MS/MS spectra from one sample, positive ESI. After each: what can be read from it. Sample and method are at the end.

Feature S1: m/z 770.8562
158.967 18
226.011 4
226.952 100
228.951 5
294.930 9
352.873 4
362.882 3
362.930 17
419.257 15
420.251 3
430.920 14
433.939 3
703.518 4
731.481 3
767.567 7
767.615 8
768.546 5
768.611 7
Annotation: Probably not a sample metabolite as such: salt cluster ion, C11H7O18F6Na10+. Estimated probability 0.90. Elutes at 10.0 min.

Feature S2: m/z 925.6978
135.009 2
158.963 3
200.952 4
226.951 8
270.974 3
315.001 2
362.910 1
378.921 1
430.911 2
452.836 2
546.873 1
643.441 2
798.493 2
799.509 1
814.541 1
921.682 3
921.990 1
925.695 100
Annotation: Tentative composition C52H98N2O9P+. A better scan would help confirm this. Elutes at 10.1 min.

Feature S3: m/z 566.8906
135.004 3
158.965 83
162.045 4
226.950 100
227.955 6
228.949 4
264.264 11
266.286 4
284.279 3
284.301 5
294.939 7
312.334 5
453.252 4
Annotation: Likely inorganic or metal-containing ion. Estimated probability 0.80. Elutes at 10.2 min.

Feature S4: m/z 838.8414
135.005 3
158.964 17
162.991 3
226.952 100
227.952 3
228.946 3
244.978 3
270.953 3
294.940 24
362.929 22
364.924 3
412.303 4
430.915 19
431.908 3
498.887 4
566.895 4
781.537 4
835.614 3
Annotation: Probably not a sample metabolite as such: salt cluster ion, C12H8O20F6Na11+. Estimated probability 0.89. Elutes at 10.2 min.

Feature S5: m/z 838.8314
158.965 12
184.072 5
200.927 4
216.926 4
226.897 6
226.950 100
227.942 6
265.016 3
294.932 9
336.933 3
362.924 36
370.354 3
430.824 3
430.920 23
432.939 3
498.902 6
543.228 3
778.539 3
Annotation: Probably not a sample metabolite as such: salt cluster ion, C12H12O24Na13+. Estimated probability 0.71. Elutes at 10.2 min.

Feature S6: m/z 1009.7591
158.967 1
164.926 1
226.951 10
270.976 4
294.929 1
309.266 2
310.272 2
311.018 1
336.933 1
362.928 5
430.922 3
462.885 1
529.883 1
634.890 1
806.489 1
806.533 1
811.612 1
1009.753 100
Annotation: Tentative composition C56H106NaO13+. Another ion of the same compound would help confirm this. Elutes at 10.4 min.

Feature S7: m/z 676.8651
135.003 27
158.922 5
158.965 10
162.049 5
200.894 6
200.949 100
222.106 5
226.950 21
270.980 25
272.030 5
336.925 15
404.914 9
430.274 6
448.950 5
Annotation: Likely inorganic or metal-containing ion. Estimated probability 0.80. Elutes at 10.5 min.

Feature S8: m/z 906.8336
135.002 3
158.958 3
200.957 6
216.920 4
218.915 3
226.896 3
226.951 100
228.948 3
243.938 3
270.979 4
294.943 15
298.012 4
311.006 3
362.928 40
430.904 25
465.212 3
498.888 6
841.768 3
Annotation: Probably not a sample metabolite as such: salt cluster ion, C13H13O26Na14+. A better scan would help confirm this. Estimated probability 0.87. Elutes at 10.5 min.

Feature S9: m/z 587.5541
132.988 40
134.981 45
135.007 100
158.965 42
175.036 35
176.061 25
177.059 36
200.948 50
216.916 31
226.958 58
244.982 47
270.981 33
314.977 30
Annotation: Likely inorganic or metal-containing ion. A better scan would help confirm this. Estimated probability 0.78. Elutes at 10.6 min.

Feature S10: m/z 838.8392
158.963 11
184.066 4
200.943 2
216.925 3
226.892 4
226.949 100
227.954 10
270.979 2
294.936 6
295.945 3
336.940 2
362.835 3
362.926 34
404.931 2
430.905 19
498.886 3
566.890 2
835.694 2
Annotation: Probably not a sample metabolite as such: salt cluster ion, C12H8O20F6Na11+. Estimated probability 0.89. Elutes at 10.7 min.

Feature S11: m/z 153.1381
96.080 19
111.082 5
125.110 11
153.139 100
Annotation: Ion formula C9H17N2+; adduct and structure open. Class: Azepanes. A better scan would help confirm this. Estimated probability 0.98. Elutes at 10.7 min.
Assigned peaks: 96.080 = C6H10N+ loss of C3H7N | 153.139 = C9H17N2+ (precursor)

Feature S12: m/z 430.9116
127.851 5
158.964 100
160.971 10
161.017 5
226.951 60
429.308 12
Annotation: Probably not a sample metabolite as such: salt cluster ion, C6O6F9Na4+. Estimated probability 0.95. Elutes at 10.8 min.

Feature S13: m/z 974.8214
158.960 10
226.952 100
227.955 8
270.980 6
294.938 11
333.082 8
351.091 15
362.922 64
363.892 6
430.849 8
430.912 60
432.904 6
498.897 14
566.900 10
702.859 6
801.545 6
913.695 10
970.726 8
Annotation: Tentative composition C63H108NO6+. A better scan would help confirm this. Much of the strong signal is not assigned to this ion. Elutes at 10.9 min.

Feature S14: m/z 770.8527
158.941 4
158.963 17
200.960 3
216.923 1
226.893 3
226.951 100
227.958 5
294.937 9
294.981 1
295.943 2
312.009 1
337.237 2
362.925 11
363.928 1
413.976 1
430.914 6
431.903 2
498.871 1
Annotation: Probably not a sample metabolite as such: salt cluster ion, C11H7O18F6Na10+. A better scan would help confirm this. Estimated probability 0.88. Elutes at 10.9 min.

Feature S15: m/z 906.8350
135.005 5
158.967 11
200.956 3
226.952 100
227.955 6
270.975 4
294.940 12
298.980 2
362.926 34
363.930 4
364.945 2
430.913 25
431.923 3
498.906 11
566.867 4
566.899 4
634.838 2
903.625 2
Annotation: Probably not a sample metabolite as such: salt cluster ion, C13H9O22F6Na12+. A better scan would help confirm this. Estimated probability 0.70. Elutes at 11.1 min.

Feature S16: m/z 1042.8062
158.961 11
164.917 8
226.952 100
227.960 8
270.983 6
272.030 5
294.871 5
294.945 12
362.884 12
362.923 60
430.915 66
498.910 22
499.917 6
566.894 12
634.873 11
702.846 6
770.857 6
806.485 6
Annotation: Probably not a sample metabolite as such: salt cluster ion, C15H11O26F6Na14+. Estimated probability 0.94. Elutes at 11.2 min.

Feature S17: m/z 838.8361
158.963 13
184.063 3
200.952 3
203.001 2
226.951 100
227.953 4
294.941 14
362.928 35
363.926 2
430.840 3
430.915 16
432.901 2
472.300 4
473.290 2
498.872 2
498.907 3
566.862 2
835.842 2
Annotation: Probably not a sample metabolite as such: salt cluster ion, C12H8O20F6Na11+. Estimated probability 0.89. Elutes at 11.2 min.

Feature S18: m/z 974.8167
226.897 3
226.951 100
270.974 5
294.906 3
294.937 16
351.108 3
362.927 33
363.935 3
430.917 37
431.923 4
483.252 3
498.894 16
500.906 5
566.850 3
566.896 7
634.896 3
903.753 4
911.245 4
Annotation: Probably not a sample metabolite as such: salt cluster ion, C14H14O28Na15+. Estimated probability 0.65. Elutes at 11.4 min.

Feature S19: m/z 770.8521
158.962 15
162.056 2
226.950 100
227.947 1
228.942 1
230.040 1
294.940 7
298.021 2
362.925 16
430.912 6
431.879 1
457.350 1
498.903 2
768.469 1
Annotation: Probably not a sample metabolite as such: salt cluster ion, C11H7O18F6Na10+. Estimated probability 0.90. Elutes at 11.5 min.

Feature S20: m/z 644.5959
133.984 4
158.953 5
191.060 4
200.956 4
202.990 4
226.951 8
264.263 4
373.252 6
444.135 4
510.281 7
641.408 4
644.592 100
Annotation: Tentative composition C40H79NNaO3+. A better scan would help confirm this. Elutes at 11.6 min.

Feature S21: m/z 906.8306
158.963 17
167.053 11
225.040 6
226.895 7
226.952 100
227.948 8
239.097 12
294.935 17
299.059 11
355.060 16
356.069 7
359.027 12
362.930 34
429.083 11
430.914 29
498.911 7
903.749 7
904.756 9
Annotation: Probably not a sample metabolite as such: salt cluster ion, C13H13O26Na14+. A better scan would help confirm this. Estimated probability 0.86. Elutes at 11.6 min.

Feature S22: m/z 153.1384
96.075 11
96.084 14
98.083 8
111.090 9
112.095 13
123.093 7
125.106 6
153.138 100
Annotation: Ion formula C9H17N2+; adduct and structure open. A better scan would help confirm this. Elutes at 11.7 min.

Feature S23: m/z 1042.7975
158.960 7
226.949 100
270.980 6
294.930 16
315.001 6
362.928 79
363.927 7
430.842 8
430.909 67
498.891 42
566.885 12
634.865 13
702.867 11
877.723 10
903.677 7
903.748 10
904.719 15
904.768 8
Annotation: Tentative composition C64H109NNaO8+. Another ion of the same compound would help confirm this. Much of the strong signal is not assigned to this ion. Elutes at 11.8 min.

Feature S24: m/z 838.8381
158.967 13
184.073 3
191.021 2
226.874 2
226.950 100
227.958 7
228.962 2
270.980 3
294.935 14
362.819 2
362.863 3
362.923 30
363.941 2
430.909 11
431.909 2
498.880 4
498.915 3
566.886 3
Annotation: Probably not a sample metabolite as such: salt cluster ion, C12H8O20F6Na11+. Estimated probability 0.89. Elutes at 11.8 min.

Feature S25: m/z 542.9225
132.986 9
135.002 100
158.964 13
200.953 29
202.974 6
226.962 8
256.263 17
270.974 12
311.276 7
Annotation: Likely inorganic or metal-containing ion. A better scan would help confirm this. Estimated probability 0.53. Elutes at 11.9 min.

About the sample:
Source given for the study: animalia
Acquired on: maXis
Preparation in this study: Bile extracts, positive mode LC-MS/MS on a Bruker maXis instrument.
Method: positive mode LC-MS/MS, maXis
Material: bile
Project: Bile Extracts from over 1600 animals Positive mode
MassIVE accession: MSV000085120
